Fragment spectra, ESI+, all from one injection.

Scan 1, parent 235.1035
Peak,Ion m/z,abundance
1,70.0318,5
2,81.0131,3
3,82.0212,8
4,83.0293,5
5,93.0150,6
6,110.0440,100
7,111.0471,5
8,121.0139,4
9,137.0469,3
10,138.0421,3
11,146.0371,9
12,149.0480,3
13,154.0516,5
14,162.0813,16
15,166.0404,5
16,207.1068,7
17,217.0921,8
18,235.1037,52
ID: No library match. Formula candidates: C7H15N4O5+ (score 0.09, explains 6%). It comes off at 0.3 min.

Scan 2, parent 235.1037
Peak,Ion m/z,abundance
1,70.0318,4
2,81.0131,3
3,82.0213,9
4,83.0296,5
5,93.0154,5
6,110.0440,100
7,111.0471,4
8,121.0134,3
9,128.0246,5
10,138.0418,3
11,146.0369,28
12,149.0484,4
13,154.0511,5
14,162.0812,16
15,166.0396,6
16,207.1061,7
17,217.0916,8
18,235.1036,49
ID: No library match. Formula candidates: C7H15N4O5+ (score 0.11, explains 10%). It comes off at 0.3 min.

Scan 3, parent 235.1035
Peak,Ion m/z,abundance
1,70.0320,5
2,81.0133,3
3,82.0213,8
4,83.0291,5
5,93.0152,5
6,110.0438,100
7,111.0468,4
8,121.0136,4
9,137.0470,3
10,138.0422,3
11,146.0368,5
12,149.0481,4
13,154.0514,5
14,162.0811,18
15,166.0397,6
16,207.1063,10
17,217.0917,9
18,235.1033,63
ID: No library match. Formula candidates: C7H15N4O5+ (score 0.13, explains 10%). It comes off at 0.3 min.

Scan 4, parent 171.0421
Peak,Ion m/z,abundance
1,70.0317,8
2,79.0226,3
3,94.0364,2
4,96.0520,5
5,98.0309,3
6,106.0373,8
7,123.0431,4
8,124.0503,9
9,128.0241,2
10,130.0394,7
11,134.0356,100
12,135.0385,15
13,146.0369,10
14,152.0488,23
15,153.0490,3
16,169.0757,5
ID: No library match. No confident formula. Low-mass fragments fit 130.0394 C7H4N3+. It comes off at 0.4 min.

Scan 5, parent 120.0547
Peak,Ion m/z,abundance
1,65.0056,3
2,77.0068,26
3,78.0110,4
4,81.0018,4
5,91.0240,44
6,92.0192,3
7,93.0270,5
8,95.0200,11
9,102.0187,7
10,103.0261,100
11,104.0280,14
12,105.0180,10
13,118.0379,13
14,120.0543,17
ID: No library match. No confident formula. It comes off at 0.5 min.

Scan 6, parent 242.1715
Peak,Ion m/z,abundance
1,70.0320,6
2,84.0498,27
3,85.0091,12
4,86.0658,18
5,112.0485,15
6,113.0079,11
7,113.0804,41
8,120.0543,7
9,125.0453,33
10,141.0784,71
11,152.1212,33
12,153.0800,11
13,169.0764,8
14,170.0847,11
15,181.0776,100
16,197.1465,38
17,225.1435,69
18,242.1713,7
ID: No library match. No confident formula. Precursor loses NH3 to 225.1435. It comes off at 0.6 min.

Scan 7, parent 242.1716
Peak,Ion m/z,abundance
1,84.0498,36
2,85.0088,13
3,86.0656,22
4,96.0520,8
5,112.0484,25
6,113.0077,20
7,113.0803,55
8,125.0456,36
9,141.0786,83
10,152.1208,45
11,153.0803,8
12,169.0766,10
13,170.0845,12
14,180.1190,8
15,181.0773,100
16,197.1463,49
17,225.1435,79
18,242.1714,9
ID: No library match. No confident formula. Precursor loses NH3 to 225.1435. It comes off at 0.6 min.

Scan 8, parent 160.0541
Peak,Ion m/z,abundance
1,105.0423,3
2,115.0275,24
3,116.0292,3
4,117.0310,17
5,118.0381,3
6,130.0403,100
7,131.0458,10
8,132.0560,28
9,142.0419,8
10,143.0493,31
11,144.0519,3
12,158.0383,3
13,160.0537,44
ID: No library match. No confident formula. It comes off at 0.6 min.

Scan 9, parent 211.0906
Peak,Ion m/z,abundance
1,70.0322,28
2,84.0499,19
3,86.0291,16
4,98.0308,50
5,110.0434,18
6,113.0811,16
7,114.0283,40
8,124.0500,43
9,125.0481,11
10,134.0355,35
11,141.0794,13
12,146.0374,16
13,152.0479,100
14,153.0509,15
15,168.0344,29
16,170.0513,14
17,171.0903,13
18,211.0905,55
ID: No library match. No confident formula. It comes off at 0.6 min.

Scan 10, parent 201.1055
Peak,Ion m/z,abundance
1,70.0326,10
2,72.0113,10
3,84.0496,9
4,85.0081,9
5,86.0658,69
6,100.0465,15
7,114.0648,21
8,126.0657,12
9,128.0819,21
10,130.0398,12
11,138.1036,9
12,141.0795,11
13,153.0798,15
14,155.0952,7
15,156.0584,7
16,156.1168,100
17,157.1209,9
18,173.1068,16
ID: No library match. No confident formula. It comes off at 0.7 min.

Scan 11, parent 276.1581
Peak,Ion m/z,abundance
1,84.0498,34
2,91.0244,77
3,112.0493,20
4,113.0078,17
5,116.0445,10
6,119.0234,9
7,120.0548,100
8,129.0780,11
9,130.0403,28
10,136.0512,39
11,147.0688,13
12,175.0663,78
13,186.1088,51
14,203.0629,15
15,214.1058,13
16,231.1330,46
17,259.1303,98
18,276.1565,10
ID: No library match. No confident formula. Precursor loses NH3 to 259.1303. It comes off at 0.7 min.

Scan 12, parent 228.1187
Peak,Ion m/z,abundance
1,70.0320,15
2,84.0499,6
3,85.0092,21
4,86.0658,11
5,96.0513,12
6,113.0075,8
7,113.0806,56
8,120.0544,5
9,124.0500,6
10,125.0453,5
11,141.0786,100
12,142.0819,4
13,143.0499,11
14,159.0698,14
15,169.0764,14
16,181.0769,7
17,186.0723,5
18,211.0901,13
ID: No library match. No confident formula. It comes off at 0.7 min.

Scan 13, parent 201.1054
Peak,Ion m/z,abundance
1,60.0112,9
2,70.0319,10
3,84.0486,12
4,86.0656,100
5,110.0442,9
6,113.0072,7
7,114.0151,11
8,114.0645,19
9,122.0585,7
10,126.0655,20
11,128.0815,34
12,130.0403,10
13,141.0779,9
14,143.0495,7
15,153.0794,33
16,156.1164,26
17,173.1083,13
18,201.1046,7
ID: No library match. No confident formula. It comes off at 0.7 min.

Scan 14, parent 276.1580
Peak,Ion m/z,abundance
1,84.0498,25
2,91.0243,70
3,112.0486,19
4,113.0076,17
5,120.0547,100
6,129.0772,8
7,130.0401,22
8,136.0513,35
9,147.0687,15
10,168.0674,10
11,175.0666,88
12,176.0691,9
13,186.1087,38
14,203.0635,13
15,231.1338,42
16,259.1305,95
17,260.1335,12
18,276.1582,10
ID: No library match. No confident formula. Precursor loses NH3 to 259.1305. It comes off at 0.7 min.

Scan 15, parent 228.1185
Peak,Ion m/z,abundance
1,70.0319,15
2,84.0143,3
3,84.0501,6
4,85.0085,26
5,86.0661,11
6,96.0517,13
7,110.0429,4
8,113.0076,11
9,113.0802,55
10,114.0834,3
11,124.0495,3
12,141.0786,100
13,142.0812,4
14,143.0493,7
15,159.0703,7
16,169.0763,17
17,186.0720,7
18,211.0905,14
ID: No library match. No confident formula. Precursor loses NH3 to 211.0905. It comes off at 0.7 min.

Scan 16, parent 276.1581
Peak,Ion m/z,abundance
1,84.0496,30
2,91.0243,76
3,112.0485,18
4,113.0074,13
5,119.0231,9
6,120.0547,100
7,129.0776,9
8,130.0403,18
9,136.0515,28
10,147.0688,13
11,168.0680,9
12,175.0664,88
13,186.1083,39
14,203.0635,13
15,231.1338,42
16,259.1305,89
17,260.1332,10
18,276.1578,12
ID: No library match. No confident formula. Precursor loses NH3 to 259.1305. It comes off at 0.7 min.

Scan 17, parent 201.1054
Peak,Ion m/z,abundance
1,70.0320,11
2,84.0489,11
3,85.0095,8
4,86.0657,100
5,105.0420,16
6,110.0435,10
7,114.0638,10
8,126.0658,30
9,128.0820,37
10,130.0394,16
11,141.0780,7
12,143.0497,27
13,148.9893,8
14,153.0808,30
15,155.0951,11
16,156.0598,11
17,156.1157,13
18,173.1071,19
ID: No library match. No confident formula. It comes off at 0.7 min.

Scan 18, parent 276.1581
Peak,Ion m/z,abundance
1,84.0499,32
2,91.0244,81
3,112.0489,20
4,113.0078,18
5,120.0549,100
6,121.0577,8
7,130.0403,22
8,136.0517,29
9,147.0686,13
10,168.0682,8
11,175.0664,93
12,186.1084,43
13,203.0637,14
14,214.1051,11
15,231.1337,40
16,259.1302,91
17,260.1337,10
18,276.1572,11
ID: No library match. No confident formula. Precursor loses NH3 to 259.1302. It comes off at 0.7 min.

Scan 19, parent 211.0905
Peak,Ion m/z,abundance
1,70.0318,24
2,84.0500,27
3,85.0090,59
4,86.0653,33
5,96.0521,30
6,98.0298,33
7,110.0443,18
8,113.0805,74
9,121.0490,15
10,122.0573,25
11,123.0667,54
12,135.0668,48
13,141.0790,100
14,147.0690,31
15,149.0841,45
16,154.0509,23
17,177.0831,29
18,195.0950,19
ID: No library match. No confident formula. Low-mass fragments fit 135.0668 C6H7N4+. It comes off at 0.8 min.

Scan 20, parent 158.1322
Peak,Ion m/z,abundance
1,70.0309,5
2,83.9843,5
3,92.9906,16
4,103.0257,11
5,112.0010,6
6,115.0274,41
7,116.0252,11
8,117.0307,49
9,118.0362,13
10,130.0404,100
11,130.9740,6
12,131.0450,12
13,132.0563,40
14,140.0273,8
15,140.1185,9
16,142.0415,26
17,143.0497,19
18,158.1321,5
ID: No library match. No confident formula. It comes off at 0.8 min.

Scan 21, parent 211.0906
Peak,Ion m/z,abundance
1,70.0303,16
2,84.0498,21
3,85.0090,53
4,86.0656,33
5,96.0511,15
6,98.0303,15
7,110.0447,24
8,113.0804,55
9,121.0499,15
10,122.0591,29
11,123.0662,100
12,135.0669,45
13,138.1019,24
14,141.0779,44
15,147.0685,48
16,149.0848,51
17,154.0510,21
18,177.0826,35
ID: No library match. No confident formula. Low-mass fragments fit 135.0669 C6H7N4+. It comes off at 0.8 min.

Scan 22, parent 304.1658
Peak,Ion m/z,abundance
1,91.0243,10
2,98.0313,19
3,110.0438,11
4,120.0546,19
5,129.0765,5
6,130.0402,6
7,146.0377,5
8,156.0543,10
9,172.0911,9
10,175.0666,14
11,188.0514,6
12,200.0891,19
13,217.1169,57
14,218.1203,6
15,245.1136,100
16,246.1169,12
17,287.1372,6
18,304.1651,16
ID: Probably not a sample metabolite as such: magnesium adduct ion, MgC14H29O3Cl+. It comes off at 0.9 min.

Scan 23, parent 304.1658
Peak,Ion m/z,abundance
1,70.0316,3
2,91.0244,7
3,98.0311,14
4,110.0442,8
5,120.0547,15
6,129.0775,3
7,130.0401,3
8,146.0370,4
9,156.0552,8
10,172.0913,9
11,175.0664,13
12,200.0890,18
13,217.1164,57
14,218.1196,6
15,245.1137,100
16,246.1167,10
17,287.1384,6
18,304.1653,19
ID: Probably not a sample metabolite as such: magnesium adduct ion, MgC14H29O3Cl+. It comes off at 0.9 min.

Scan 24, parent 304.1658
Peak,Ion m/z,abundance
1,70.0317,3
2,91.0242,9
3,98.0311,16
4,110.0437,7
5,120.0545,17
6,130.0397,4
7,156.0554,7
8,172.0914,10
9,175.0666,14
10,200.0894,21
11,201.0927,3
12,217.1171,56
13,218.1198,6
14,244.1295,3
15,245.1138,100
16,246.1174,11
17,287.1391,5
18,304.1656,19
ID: Probably not a sample metabolite as such: magnesium adduct ion, MgC14H29O3Cl+. It comes off at 1.0 min.

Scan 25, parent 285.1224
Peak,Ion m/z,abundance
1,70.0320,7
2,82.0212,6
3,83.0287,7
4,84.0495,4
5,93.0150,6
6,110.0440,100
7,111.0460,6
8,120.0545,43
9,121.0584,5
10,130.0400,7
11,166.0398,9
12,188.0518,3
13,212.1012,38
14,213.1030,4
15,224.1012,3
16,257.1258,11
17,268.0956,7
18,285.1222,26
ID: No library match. No confident formula. Precursor loses CO to 257.1258. It comes off at 1.0 min.

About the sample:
Species: Bacillus sp.
MS platform: impact HD
Extract: SPE HLB, 100% MeOH elution
Material: culture extract of skin isolate
Medium: TSB
Setting: human skin isolate
Dataset: Human Skin Microbiome Isolates
MassIVE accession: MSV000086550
